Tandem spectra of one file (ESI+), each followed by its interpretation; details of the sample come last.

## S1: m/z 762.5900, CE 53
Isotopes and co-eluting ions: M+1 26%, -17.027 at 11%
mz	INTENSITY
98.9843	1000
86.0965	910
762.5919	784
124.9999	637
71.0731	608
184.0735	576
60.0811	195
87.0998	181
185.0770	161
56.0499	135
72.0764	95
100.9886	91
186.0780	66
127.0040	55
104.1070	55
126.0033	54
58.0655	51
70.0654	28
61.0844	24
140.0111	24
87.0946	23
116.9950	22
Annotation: Small ions: 104.1070 C5H14NO+, 86.0965 C5H12N+, 60.0811 C3H10N+, 58.0655 C3H8N+, 56.0499 C3H6N+. No formula scored well. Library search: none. It comes off at 8.4 min.

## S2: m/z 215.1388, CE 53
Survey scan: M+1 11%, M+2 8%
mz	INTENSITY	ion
70.0653	1000	C4H8N+
215.1394	152	C10H19N2O3+ (precursor)
92.0049	63
91.9986	21
Annotation: Ion formula probably C10H19N2O3+. Estimated probability 0.88. It comes off at 8.4 min.

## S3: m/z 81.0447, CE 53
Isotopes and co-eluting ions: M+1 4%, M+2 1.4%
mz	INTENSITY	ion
54.0342	1000	C3H4N+ (loss of HCN)
81.0448	635	C4H5N2+ (precursor)
53.9979	441
73.4488	23
Annotation: Likely formula C4H4N2 ([M+H]+, ion C4H5N2+). Estimated probability 0.88. It comes off at 8.8 min.
Chance of each structure for C4H4N2 [M+H]+: Pyrimidine, c1cncnc1: 0.29; Pyridazine, c1ccnnc1: 0.07; Pyrazine, c1cnccn1: 0.07; other: 0.57

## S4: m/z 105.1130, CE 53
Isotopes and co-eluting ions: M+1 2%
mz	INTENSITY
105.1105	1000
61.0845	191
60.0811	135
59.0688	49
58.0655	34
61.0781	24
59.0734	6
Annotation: Small ions: 60.0811 C3H10N+, 58.0655 C3H8N+. No formula scored well. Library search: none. It comes off at 8.5 min.

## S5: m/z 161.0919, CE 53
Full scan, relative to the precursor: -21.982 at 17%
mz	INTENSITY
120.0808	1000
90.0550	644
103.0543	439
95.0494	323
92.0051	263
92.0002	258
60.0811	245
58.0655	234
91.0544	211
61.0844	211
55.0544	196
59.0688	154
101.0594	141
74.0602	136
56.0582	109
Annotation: Ion formula C6H13N2O3+; adduct and structure open. It comes off at 8.8 min.

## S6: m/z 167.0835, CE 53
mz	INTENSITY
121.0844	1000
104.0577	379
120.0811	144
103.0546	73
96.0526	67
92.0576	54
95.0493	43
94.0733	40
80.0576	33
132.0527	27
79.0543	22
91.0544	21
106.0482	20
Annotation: Small ions: 120.0811 C8H10N+, 103.0546 C8H7+. No formula scored well. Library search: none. The spectrum may be mixed. It comes off at 8.3 min.

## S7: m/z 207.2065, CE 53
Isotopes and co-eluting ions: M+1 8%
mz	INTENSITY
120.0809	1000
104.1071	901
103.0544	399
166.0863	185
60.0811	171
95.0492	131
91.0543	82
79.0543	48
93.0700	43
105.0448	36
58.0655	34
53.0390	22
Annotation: The ion at 104.1071 would be the monomer if this is a proton-bound dimer. Small ions: 104.1071 C5H14NO+, 60.0811 C3H10N+. Commonly read as 104.1071 (choline), though other structures fit. No formula scored well. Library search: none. It comes off at 8.4 min.

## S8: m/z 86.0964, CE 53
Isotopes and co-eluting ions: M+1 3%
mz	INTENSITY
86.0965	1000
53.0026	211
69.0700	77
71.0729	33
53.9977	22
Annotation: Ion formula C5H12N+; adduct and structure open. It comes off at 8.5 min.

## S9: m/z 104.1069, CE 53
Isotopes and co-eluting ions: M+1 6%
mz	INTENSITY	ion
104.1071	1000	C5H14NO+ (precursor)
60.0811	326	C3H10N+ (loss of C2H4O)
58.0655	82	C3H8N+ (loss of C2H6O)
59.0733	18
Annotation: [M]+ of C5H14NO; best candidate, uncertain: Choline, C[N+](C)(C)CCO. Estimated probability 0.66. It comes off at 8.5 min.
Chance of each structure for C5H14NO [M]+: Choline, C[N+](C)(C)CCO: 0.66; other: 0.34

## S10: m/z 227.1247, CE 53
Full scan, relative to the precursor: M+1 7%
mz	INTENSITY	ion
114.0663	1000	C4H8N3O+
86.0714	22
Annotation: Ion formula C8H15N6O2+; adduct and structure open. Estimated probability 0.99. It comes off at 8.6 min.

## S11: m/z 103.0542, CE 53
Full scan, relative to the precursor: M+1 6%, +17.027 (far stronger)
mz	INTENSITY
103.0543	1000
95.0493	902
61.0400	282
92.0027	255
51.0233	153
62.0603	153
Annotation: Ion formula C8H7+; adduct and structure open. A better scan would help confirm this. Some main peaks are unassigned, so the spectrum may be mixed. It comes off at 8.3 min.

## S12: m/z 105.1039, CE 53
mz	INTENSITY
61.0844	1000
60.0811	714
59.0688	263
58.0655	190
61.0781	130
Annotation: Small ions: 60.0811 C3H10N+, 58.0655 C3H8N+. No formula scored well. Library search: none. The spectrum may be mixed. It comes off at 8.4 min.

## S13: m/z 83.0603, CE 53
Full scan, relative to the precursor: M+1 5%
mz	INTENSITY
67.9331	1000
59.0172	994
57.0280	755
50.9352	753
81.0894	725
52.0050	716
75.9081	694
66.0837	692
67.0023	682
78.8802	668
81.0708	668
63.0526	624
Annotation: Ion formula C4H7N2+; adduct and structure open. A better scan would help confirm this. Some main peaks are unassigned, so the spectrum may be mixed. It comes off at 8.4 min.

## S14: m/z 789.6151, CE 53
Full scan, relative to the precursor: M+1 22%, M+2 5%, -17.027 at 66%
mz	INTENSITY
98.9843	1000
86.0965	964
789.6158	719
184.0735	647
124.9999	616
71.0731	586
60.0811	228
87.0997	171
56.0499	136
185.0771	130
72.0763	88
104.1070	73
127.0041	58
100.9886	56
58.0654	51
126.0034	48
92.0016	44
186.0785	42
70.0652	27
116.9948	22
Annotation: Small ions: 104.1070 C5H14NO+, 86.0965 C5H12N+, 60.0811 C3H10N+, 58.0654 C3H8N+, 56.0499 C3H6N+. No formula scored well. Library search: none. It comes off at 8.4 min.

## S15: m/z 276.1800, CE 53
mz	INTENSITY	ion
85.0285	1000	C4H5O2+
87.0442	162	C4H7O2+
60.0811	127	C3H10N+
276.1803	113	C13H26NO5+ (precursor)
115.0392	70	C5H7O3+
217.0711	63
57.0339	61	C3H5O+
84.0808	55	C5H10N+
69.0700	44	C5H9+
92.0012	39
86.0967	33
103.0391	30
144.1021	27
58.0655	27
115.0759	20
Annotation: Probably CAR 6:0;O, C13H25NO5, as [M+H]+. Estimated probability 0.74. The spectrum may be mixed. It comes off at 8.7 min.

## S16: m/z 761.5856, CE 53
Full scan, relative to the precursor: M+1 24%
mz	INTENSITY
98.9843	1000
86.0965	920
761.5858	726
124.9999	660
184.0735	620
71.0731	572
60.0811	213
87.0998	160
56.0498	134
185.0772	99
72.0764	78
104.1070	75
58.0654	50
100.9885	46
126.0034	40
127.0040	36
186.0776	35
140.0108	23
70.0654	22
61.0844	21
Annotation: Small ions: 104.1070 C5H14NO+, 86.0965 C5H12N+, 60.0811 C3H10N+, 56.0498 C3H6N+. No formula scored well. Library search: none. It comes off at 8.4 min.

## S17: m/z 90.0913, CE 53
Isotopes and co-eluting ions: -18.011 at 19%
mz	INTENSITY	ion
72.0809	1000	C4H10N+ (loss of H2O)
90.0915	545	C4H12NO+ (precursor)
70.0653	100
57.0577	32
56.0498	23
Annotation: Likely Dimethylethanolamine, CN(C)CCO (C4H11NO, [M+H]+). Likely class: Organonitrogen compounds. Estimated probability 0.77. It comes off at 8.5 min.
Chance of each structure for C4H11NO [M+H]+: Dimethylethanolamine, CN(C)CCO: 0.77; other: 0.23

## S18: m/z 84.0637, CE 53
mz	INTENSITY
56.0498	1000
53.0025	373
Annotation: Likely formula C4H6N2 ([M+H]+, ion C4H7N2+). What was isolated is the M+1 isotope of that ion. Estimated probability 0.82. The spectrum may be mixed. It comes off at 8.4 min.

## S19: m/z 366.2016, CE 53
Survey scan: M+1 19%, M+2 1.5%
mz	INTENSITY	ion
86.0965	1000	C5H12N+
201.1236	926	C9H17N2O3+
173.1286	599	C8H17N2O2+
60.0447	442	C2H6NO+
120.0809	373	C8H10N+
166.0865	180	C9H12NO2+
87.0553	174	C3H7N2O+
366.2033	169	C18H28N3O5+ (precursor)
128.1071	147	C7H14NO+
103.0546	104	C8H7+
69.0700	71	C5H9+
72.0808	47	C4H10N+
92.0007	46
91.0543	32
95.0490	31
70.0289	31
74.0601	31
348.1903	26
112.1120	25
136.0756	22
155.9322	21
Annotation: [M+H]+ of C18H27N3O5; a weak lead is Ser-Leu-Phe, CC(C)CC(NC(=O)C(N)CO)C(=O)NC(Cc1ccccc1)C(=O)O or something close to it. Likely class: Polypeptides. Estimated probability 0.53. It comes off at 8.7 min.
Chance of each structure for C18H27N3O5 [M+H]+: Ser-Leu-Phe, CC(C)CC(NC(=O)C(N)CO)C(=O)NC(Cc1ccccc1)C(=O)O: 0.26; Ser-Ile-Phe, CCC(C)C(NC(=O)C(N)CO)C(=O)NC(Cc1ccccc1)C(=O)O: 0.07; other: 0.67

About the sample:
MS platform: Thermo Q Exactive Orbitrap
Run type: pooled QC
Sample: chromatography: HILIC; Merck SeQuant ZIC-HILIC (150 x 2.1 mm, 5 µm); material: Duodenum; sample source: Quality Control
Title: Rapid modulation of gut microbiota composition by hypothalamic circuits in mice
